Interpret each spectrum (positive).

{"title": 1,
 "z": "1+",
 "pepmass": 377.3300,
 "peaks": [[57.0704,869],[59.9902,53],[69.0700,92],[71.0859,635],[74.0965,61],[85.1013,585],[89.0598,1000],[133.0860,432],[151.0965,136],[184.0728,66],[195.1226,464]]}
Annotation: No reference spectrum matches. No confident formula. Low-mass fragments fit 151.0965 C6H15O4+, 133.0860 C6H13O3+, 89.0598 C4H9O2+, 85.1013 C6H13+, 74.0965 C4H12N+, 71.0859 C5H11+, 69.0700 C5H9+, 57.0704 C4H9+. Often a marker: 133.0860 (polyethylene glycol unit), 89.0598 (polyethylene glycol unit); isomers are possible. RT 473 s.

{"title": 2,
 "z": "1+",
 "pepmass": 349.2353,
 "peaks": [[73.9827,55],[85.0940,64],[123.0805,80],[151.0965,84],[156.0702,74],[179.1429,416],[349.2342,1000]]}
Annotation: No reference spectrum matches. No confident formula. Low-mass fragments fit 151.0965 C6H15O4+, 123.0805 C8H11O+. RT 467 s.

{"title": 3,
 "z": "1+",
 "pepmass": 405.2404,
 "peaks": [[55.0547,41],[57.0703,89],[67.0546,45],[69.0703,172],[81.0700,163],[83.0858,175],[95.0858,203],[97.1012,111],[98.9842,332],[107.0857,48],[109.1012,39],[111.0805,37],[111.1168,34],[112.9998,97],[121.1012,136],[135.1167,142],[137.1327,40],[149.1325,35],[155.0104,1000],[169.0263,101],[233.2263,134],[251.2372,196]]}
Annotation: Ion formula probably C20H38O6P+. Estimated probability 0.59. RT 452 s.
Peak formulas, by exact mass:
- 251.2372: C17H31O+
- 233.2263: C17H29+
- 169.0263: C4H10O5P+
- 155.0104: C3H8O5P+
- 137.1327: C10H17+
- 135.1167: C10H15+
- 121.1012: C9H13+
- 112.9998: CH6O4P+
- 107.0857: C8H11+
- 98.9842: H4O4P+
- 97.1012: C7H13+
- 95.0858: C7H11+
- 83.0858: C6H11+
- 81.0700: C6H9+
- 69.0703: C5H9+
- 67.0546: C5H7+
- 57.0703: C4H9+
- 55.0547: C4H7+

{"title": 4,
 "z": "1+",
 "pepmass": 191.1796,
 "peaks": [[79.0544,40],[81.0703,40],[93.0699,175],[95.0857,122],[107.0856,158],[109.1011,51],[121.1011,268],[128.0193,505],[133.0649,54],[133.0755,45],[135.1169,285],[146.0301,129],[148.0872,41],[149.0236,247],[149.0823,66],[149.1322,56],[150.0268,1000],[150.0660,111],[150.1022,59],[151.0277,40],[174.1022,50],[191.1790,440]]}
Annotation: Ion formula C14H23+; adduct and structure open. RT 453 s.

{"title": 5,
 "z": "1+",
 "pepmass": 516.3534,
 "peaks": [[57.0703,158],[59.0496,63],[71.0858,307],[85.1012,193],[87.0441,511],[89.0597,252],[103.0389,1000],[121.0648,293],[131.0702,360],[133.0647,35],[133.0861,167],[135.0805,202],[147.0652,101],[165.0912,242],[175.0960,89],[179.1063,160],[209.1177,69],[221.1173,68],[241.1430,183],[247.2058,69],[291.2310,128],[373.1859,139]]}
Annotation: [M+NH4]+ of C27H46O8; a weak lead is CCCCCCCCCc1ccc(OCCOCCOCCOCCOCCOCC(=O)O)cc1 or something close to it. Estimated probability 0.52. RT 460 s.
Possible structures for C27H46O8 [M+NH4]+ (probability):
- CCCCCCCCCc1ccc(OCCOCCOCCOCCOCCOCC(=O)O)cc1: 0.42
- CCC(C)CCC(CC)c1ccc(OCCOCCOCCOCCOCCOCC(=O)O)cc1: 0.08
- something else: 0.50
Peak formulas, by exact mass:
- 373.1859: C18H29O8+
- 291.2310: C19H31O2+
- 247.2058: C17H27O+
- 241.1430: C13H21O4+
- 221.1173: C13H17O3+
- 209.1177: C12H17O3+
- 179.1063: C11H15O2+
- 175.0960: C8H15O4+
- 165.0912: C10H13O2+
- 147.0652: C6H11O4+
- 135.0805: C9H11O+
- 131.0702: C6H11O3+
- 121.0648: C8H9O+
- 103.0389: C4H7O3+
- 87.0441: C4H7O2+
- 85.1012: C6H13+
- 71.0858: C5H11+
- 59.0496: C3H7O+
- 57.0703: C4H9+

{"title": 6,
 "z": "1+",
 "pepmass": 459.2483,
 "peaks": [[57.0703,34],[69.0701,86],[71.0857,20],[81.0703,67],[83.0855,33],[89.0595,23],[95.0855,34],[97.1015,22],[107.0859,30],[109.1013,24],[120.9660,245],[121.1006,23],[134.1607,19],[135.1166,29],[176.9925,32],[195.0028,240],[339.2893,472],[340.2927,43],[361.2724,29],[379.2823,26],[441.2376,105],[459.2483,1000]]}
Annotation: Ion formula C21H41NaO7P+; adduct and structure open. RT 472 s.

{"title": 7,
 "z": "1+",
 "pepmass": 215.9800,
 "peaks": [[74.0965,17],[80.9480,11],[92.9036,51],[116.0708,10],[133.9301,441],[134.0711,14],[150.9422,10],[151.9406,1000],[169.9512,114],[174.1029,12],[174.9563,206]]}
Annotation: Likely inorganic or metal-containing ion. Estimated probability 0.80. RT 475 s.

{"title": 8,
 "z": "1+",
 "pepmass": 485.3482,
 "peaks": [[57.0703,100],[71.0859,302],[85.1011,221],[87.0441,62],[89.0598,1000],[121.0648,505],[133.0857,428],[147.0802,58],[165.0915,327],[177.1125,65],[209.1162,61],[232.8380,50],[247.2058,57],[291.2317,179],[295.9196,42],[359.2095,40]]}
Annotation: [M+H]+ of C27H48O7; a weak lead is CCCCCCCCCc1ccc(OCCOCCOCCOCCOCCOCCO)cc1 or something close to it. Likely class: Phenol ethers. Estimated probability 0.53. RT 463 s.
Possible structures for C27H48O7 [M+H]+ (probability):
- CCCCCCCCCc1ccc(OCCOCCOCCOCCOCCOCCO)cc1: 0.32
- CCCCCCC(C)(C)c1ccc(OCCOCCOCCOCCOCCOCCO)cc1: 0.12
- CCC(C)CCC(CC)c1ccc(OCCOCCOCCOCCOCCOCCO)cc1: 0.04
- something else: 0.52
Peak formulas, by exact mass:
- 291.2317: C19H31O2+
- 247.2058: C17H27O+
- 165.0915: C10H13O2+
- 147.0802: C10H11O+
- 121.0648: C8H9O+
- 87.0441: C4H7O2+
- 85.1011: C6H13+
- 71.0859: C5H11+
- 57.0703: C4H9+

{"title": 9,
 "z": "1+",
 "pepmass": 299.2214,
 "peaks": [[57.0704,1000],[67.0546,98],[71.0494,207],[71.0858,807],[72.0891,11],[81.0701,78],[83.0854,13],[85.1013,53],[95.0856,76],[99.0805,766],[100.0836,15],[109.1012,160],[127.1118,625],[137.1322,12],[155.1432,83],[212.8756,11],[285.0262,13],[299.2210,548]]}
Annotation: Ion formula probably C17H31O4+. This spectrum alone may not be enough to confirm it. Estimated probability 0.71. RT 456 s.
Peak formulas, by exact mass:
- 299.2210: C17H31O4+ precursor
- 155.1432: C10H19O+
- 127.1118: C8H15O+
- 109.1012: C8H13+
- 99.0805: C6H11O+
- 95.0856: C7H11+
- 85.1013: C6H13+
- 81.0701: C6H9+
- 71.0858: C5H11+
- 71.0494: C4H7O+
- 67.0546: C5H7+
- 57.0704: C4H9+

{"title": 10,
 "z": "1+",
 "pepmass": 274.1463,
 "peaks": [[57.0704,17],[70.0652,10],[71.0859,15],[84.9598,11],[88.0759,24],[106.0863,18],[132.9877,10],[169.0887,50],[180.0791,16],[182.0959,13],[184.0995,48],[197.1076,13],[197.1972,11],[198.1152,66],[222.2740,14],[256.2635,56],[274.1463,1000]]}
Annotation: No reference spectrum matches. No confident formula. Low-mass fragments fit 106.0863 C4H12NO2+, 88.0759 C4H10NO+, 71.0859 C5H11+, 70.0652 C4H8N+, 57.0704 C4H9+. Often a marker: 70.0652 (proline immonium); isomers are possible. RT 451 s.

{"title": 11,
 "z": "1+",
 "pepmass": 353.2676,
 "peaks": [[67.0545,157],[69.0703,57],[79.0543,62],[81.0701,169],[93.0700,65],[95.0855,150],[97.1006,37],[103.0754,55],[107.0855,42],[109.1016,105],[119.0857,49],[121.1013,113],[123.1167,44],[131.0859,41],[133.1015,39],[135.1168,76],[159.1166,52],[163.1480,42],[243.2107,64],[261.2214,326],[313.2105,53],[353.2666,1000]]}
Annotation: Probably MG 18:3, C21H36O4, as [M+H]+. Estimated probability 0.90. RT 461 s.
Peak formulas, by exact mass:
- 353.2666: C21H37O4+ precursor
- 261.2214: C18H29O+ (loss of C3H8O3)
- 243.2107: C18H27+
- 163.1480: C12H19+
- 159.1166: C12H15+
- 135.1168: C10H15+
- 133.1015: C10H13+
- 131.0859: C10H11+
- 123.1167: C9H15+
- 121.1013: C9H13+
- 119.0857: C9H11+
- 109.1016: C8H13+
- 107.0855: C8H11+
- 103.0754: C5H11O2+
- 97.1006: C7H13+
- 95.0855: C7H11+
- 93.0700: C7H9+
- 81.0701: C6H9+
- 79.0543: C6H7+
- 69.0703: C5H9+
- 67.0545: C5H7+

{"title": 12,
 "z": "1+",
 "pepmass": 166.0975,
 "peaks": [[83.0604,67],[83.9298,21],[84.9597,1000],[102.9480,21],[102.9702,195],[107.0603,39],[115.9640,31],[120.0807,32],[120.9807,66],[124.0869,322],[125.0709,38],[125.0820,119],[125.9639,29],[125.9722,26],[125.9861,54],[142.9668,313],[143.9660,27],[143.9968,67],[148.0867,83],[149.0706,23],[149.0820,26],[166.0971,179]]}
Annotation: Ion formula probably C8H12N3O+. Some main peaks are unassigned, so the spectrum may be mixed. RT 470 s.

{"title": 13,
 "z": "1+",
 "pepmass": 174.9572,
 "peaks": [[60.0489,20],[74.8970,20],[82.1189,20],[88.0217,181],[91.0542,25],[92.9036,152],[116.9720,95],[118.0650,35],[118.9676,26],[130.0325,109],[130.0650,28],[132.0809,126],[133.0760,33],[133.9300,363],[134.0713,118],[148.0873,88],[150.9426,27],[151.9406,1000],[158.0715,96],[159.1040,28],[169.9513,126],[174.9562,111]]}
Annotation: Likely inorganic or metal-containing ion. Estimated probability 0.80. RT 463 s.

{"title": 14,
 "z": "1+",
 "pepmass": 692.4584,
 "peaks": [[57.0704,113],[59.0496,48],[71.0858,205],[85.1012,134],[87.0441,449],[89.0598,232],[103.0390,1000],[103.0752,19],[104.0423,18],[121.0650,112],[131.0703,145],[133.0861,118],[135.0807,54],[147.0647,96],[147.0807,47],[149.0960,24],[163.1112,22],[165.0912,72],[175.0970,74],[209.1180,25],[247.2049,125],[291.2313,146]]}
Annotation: [M+NH4]+ of C35H62O12; a weak lead is CCCCCCCCCc1ccc(OCCOCCOCCOCCOCCOCCOCCOCCOCCOCC(=O)O)cc1 or something close to it. Estimated probability 0.53. RT 460 s.
Possible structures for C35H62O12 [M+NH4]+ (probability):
- CCCCCCCCCc1ccc(OCCOCCOCCOCCOCCOCCOCCOCCOCCOCC(=O)O)cc1: 0.42
- CCC(C)CCC(CC)c1ccc(OCCOCCOCCOCCOCCOCCOCCOCCOCCOCC(=O)O)cc1: 0.06
- something else: 0.52
Peak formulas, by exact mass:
- 291.2313: C19H31O2+
- 247.2049: C17H27O+
- 175.0970: C8H15O4+
- 165.0912: C10H13O2+
- 147.0807: C10H11O+
- 147.0647: C6H11O4+
- 135.0807: C9H11O+
- 133.0861: C6H13O3+
- 131.0703: C6H11O3+
- 121.0650: C8H9O+
- 103.0390: C4H7O3+
- 89.0598: C4H9O2+
- 87.0441: C4H7O2+
- 85.1012: C6H13+
- 71.0858: C5H11+
- 59.0496: C3H7O+
- 57.0704: C4H9+

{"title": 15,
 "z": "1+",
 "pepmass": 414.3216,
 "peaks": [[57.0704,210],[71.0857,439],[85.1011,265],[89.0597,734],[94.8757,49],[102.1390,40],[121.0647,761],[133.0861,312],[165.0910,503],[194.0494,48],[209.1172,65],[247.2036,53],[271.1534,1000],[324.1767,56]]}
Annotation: [M+NH4]+ of C23H40O5; a weak lead is nonoxynol 4, CCCCCCCCCc1ccc(OCCOCCOCCOCCO)cc1 or something close to it. Estimated probability 0.51. RT 464 s.
Possible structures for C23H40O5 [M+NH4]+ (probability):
- CCCCCCC(C)(C)c1ccc(OCCOCCOCCOCCO)cc1: 0.30
- nonoxynol 4, CCCCCCCCCc1ccc(OCCOCCOCCOCCO)cc1: 0.19
- something else: 0.51
Peak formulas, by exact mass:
- 271.1534: C14H23O5+
- 209.1172: C12H17O3+
- 165.0910: C10H13O2+
- 121.0647: C8H9O+
- 85.1011: C6H13+
- 71.0857: C5H11+
- 57.0704: C4H9+

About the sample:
Source given for the study: food fermentation metagenome
Instrument: Q Exactive
Preparation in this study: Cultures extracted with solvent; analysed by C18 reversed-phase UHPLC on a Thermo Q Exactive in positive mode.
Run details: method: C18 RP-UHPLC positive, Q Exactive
Project: cheese cultures - Jan 2018
Tags: cheese, bacteria, fungi, untargeted
